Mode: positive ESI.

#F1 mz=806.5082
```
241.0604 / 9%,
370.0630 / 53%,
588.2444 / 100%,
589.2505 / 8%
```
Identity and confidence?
Ion formula probably C48H69N3NaO6+. A better scan would help confirm this. Much of the strong signal is not assigned to this ion. Retention time: 843 s.

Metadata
Sample origin: Homo sapiens
Instrument: LTQ Velos ETD
Preparation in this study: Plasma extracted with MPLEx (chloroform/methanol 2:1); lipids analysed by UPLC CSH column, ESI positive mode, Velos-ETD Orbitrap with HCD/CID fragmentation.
Run details: clinical group: undiagnosed disease network participant (proband or relative); material: blood plasma; method: LC-MS/MS lipidomics, positive mode
Title: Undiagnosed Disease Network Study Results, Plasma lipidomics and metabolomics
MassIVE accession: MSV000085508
